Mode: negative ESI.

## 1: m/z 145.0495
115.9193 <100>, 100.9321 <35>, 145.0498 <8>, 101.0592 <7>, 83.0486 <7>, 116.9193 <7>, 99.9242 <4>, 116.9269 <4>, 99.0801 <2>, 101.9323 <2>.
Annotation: Likely inorganic or metal-containing ion. Confidence 0.80. The spectrum may be mixed. RT = 14.4 min CE 21.5.

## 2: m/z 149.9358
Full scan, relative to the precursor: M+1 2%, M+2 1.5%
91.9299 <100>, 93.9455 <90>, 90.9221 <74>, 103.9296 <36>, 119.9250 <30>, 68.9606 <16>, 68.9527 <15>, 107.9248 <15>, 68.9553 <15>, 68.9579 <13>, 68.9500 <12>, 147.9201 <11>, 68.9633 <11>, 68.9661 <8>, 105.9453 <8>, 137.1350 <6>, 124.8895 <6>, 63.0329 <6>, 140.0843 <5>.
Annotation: Likely inorganic or metal-containing ion. Confidence 0.80. RT = 14.4 min CE 21.5.

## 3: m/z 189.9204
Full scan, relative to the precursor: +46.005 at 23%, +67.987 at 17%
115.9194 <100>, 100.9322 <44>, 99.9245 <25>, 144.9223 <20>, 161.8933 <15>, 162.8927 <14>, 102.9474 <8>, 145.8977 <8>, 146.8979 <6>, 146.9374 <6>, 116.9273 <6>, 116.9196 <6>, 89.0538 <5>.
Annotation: Likely inorganic or metal-containing ion. Confidence 0.80. RT = 14.5 min CE 21.5.

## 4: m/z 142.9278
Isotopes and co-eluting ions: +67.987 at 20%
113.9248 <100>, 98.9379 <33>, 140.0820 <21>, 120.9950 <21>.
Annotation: Likely inorganic or metal-containing ion. Confidence 0.65. RT = 14.4 min CE 21.5.

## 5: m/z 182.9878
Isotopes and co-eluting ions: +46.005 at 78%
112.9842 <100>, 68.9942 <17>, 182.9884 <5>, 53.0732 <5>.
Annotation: Likely inorganic or metal-containing ion. This scan alone may not settle the call. Confidence 0.78. RT = 14.4 min CE 21.5.

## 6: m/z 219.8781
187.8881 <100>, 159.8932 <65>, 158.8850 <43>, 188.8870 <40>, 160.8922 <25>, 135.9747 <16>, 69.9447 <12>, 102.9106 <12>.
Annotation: Likely inorganic or metal-containing ion. Confidence 0.80. RT = 14.5 min CE 21.5.

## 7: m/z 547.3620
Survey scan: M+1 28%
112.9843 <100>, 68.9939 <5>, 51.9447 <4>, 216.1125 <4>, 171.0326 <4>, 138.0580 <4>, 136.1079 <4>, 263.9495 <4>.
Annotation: The ion is C30H50F3O5-. This ion alone may not settle the call. RT = 14.4 min CE 21.5.

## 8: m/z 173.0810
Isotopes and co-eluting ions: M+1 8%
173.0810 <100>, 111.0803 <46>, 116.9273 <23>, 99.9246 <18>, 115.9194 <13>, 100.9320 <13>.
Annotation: Likely inorganic or metal-containing ion. This scan alone may not settle the call. Confidence 0.78. RT = 14.4 min CE 21.5.

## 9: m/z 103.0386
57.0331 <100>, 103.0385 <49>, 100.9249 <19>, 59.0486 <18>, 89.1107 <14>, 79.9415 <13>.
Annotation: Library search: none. Formula: undetermined. Neutral losses: CO2 to 59.0486, CH2O2 to 57.0331. RT = 14.4 min CE 21.5.

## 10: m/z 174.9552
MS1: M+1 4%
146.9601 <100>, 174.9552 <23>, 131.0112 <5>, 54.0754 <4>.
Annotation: Likely inorganic or metal-containing ion. This scan alone may not settle the call. Confidence 0.78. RT = 14.4 min CE 21.5.

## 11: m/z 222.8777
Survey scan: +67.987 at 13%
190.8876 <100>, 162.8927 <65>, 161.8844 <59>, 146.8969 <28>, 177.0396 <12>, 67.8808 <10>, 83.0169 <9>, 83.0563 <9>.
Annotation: Likely inorganic or metal-containing ion. Confidence 0.80. RT = 14.4 min CE 21.5.

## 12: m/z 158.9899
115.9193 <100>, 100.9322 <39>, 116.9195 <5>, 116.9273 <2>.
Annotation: Likely inorganic or metal-containing ion. Confidence 0.80. The spectrum may be mixed. RT = 14.4 min CE 21.5.

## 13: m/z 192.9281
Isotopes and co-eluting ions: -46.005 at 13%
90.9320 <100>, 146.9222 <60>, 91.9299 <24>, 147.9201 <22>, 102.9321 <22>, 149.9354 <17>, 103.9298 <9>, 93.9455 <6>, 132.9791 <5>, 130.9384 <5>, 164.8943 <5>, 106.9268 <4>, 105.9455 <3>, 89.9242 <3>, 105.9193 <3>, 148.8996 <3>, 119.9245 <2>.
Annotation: Likely inorganic or metal-containing ion. Confidence 0.80. RT = 14.4 min CE 21.5.

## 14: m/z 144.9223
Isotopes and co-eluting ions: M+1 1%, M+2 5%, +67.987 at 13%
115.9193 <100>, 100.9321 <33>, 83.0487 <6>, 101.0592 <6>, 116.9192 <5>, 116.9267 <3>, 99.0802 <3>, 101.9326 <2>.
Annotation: Likely inorganic or metal-containing ion. Confidence 0.80. RT = 14.4 min CE 21.5.

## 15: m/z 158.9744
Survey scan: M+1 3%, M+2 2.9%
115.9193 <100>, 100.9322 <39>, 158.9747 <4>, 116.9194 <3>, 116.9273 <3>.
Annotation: Likely inorganic or metal-containing ion. Confidence 0.80. RT = 14.5 min CE 21.5.

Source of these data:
Organism: Solanum lycopersicum
Instrument: Thermo Q Exactive Plus Orbitrap
Preparation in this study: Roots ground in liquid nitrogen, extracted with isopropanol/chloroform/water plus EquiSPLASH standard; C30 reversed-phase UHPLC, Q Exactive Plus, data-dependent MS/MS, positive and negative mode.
This injection: extract: isopropanol/chloroform/methanol lipid extraction; material: roots; method: C30 reversed phase, negative mode; strain: Moneymaker; treatment: hypoxia (48 h waterlogging)
Study: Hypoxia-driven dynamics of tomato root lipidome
